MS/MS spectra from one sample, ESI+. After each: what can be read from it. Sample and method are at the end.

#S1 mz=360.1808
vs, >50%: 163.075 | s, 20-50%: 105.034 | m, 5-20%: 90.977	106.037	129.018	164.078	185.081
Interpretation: Tentatively Di(propylene glycol) dibenzoate, CC(COCC(C)OC(=O)c1ccccc1)OC(=O)c1ccccc1 (C20H22O5, [M+NH4]+). Class: Benzene and substituted derivatives. (p = 0.62). Retention time: 252 s.
Chance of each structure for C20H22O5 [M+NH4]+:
  Di(propylene glycol) dibenzoate, CC(COCC(C)OC(=O)c1ccccc1)OC(=O)c1ccccc1, p=0.62
  2-(2-benzoyloxypropoxy)propyl benzoate, CC(COC(=O)c1ccccc1)OCC(C)OC(=O)c1ccccc1, p=0.14
  2-(1-benzoyloxypropan-2-yloxy)propyl benzoate, CC(COC(=O)c1ccccc1)OC(C)COC(=O)c1ccccc1, p=0.06
  3-(3-benzoyloxypropoxy)propyl benzoate, O=C(OCCCOCCCOC(=O)c1ccccc1)c1ccccc1, p=0.04
  none of these, p=0.14
Annotated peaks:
  105.034 C7H5O+
  129.018 C5H5O4+
  163.075 C10H11O2+
  185.081 C9H13O4+

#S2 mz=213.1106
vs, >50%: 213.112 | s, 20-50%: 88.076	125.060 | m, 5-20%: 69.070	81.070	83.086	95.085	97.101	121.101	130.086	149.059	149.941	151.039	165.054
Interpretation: Reads as inorganic or metal-containing ion. A better scan would help confirm this. (p = 0.70). Retention time: 255 s.

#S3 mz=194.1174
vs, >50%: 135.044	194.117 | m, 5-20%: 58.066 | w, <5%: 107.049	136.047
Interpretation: [M]+ of C11H16NO2; a weak lead is (4-carboxyphenyl)methyl-trimethylazanium, C[N+](C)(C)Cc1ccc(C(=O)O)cc1 or something close to it. (p = 0.52). Retention time: 249 s.
Chance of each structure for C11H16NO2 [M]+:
  (4-carboxyphenyl)methyl-trimethylazanium, C[N+](C)(C)Cc1ccc(C(=O)O)cc1, p=0.39
  (3-carboxyphenyl)methyl-trimethylazanium, C[N+](C)(C)Cc1cccc(C(=O)O)c1, p=0.06
  none of these, p=0.55
Annotated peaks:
  58.066 C3H8N+
  107.049 C7H7O+ loss of C4H9NO
  135.044 C8H7O2+ loss of C3H9N
  194.117 C11H16NO2+ (precursor)

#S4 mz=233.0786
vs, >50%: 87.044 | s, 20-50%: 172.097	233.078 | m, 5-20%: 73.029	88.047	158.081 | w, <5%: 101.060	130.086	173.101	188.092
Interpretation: Tentatively 2-(2-Hydroxyethoxy)ethyl benzoate, O=C(OCCOCCO)c1ccccc1 (C11H14O4, [M+Na]+). Class: Benzene and substituted derivatives. This ion alone may not settle the call. (p = 0.69). Retention time: 249 s.
Annotated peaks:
  73.029 C3H5O2+
  87.044 C4H7O2+
  101.060 C5H9O2+
  233.078 C11H14NaO4+ (precursor)

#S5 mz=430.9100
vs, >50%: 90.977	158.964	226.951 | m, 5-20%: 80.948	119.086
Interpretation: Reads as inorganic or metal-containing ion. (p = 0.80). Retention time: 257 s.

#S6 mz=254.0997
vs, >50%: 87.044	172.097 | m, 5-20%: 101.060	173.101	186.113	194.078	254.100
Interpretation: Tentatively 2-[acetyl(2-acetyloxyethyl)amino]ethyl acetate, CC(=O)OCCN(CCOC(C)=O)C(C)=O (C10H17NO5, [M+Na]+). Class: Carboxylic acids and derivatives. (p = 0.64). Retention time: 249 s.
Chance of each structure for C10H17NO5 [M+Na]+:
  2-[acetyl(2-acetyloxyethyl)amino]ethyl acetate, CC(=O)OCCN(CCOC(C)=O)C(C)=O, p=0.64
  none of these, p=0.36
Annotated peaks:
  87.044 C4H7O2+
  101.060 C5H9O2+
  172.097 C8H14NO3+ loss of C2H3NaO2
  186.113 C9H16NO3+ loss of CHNaO2
  194.078 C8H13NNaO3+ loss of C2H4O2
  254.100 C10H17NNaO5+ (precursor)

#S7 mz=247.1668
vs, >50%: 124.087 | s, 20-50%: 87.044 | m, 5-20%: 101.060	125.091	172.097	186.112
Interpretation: Tentative composition C12H19N6+. This ion alone may not settle the call. (p = 0.73). Retention time: 253 s.
Annotated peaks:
  124.087 C6H10N3+

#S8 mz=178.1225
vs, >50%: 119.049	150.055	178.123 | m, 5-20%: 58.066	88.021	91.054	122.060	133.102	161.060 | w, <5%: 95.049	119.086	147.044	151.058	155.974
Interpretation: C11H16NO+; most likely C11H15NO as [M+H]+. No structure assigned. (p = 0.73). Retention time: 246 s.
Annotated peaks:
  58.066 C3H8N+
  91.054 C7H7+ loss of C4H9NO
  95.049 C6H7O+ loss of C5H9N
  119.049 C8H7O+ loss of C3H9N
  119.086 C9H11+ loss of C2H5NO
  122.060 C7H8NO+ loss of C4H8
  133.102 C10H13+ loss of CH3NO
  178.123 C11H16NO+ (precursor)

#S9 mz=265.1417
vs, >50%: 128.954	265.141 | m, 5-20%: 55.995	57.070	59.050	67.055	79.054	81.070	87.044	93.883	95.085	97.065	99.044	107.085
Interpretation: By mass alone: 107.085 C8H11+, 95.085 C7H11+, 87.044 C4H7O2+, 81.070 C6H9+, 79.054 C6H7+, 67.055 C5H7+, 59.050 C3H7O+, 57.070 C4H9+. Formula: undetermined. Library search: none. Retention time: 245 s.

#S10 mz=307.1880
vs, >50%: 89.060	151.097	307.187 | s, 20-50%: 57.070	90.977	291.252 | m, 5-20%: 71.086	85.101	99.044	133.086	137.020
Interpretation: By mass alone: 89.060 C4H9O2+, 85.101 C6H13+, 71.086 C5H11+, 57.070 C4H9+. Formula: undetermined. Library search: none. Retention time: 247 s.

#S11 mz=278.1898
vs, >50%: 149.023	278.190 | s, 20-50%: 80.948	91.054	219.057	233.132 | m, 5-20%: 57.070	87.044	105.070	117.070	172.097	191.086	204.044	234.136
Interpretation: The ion is C20H24N+. Retention time: 254 s.

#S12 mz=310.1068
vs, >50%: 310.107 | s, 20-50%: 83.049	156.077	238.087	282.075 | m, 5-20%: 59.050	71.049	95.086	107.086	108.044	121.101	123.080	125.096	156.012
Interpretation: Tentative composition C18H16NO4+. (p = 0.57). Retention time: 243 s.
Chance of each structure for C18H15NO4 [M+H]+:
  ethyl 4-(1,3-dioxo-4H-isoquinolin-2-yl)benzoate, CCOC(=O)c1ccc(N2C(=O)Cc3ccccc3C2=O)cc1, p=0.07
  ethyl 4-[(2-oxochromen-4-yl)amino]benzoate, CCOC(=O)c1ccc(Nc2cc(=O)oc3ccccc23)cc1, p=0.03
  none of these, p=0.90
Annotated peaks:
  59.050 C3H7O+
  71.049 C4H7O+
  83.049 C5H7O+
  107.086 C8H11+
  108.044 C6H6NO+
  123.080 C8H11O+
  238.087 C15H12NO2+ loss of C3H4O2
  282.075 C16H12NO4+ loss of C2H4
  310.107 C18H16NO4+ (precursor)

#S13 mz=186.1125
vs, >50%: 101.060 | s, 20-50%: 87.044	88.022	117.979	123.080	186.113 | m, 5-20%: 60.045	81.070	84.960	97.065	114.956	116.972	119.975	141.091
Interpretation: C9H16NO3+; most likely C9H15NO3 as [M+H]+. No structure assigned. (p = 0.76). Retention time: 254 s.
Annotated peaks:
  60.045 C2H6NO+
  81.070 C6H9+
  87.044 C4H7O2+ loss of C5H9NO
  97.065 C6H9O+ loss of C3H7NO2
  101.060 C5H9O2+ loss of C4H7NO
  123.080 C8H11O+ loss of CH5NO2
  141.091 C8H13O2+ loss of CH3NO
  186.113 C9H16NO3+ (precursor)

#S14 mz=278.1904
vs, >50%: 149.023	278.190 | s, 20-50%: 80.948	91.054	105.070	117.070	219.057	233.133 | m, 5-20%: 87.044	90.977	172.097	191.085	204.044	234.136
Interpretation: The ion is C20H24N+. Retention time: 243 s.

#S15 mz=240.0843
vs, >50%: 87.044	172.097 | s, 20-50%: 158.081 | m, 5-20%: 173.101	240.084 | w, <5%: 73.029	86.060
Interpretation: C9H15NNaO5+; most likely C9H15NO5 as [M+Na]+. No structure assigned. This ion alone may not settle the call. (p = 0.77). Retention time: 258 s.
Annotated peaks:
  73.029 C3H5O2+
  86.060 C4H8NO+
  87.044 C4H7O2+
  158.081 C7H12NO3+ loss of C2H3NaO2
  172.097 C8H14NO3+ loss of CHNaO2
  240.084 C9H15NNaO5+ (precursor)

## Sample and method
Organism: Homo sapiens
Acquired on: Q Exactive
Sample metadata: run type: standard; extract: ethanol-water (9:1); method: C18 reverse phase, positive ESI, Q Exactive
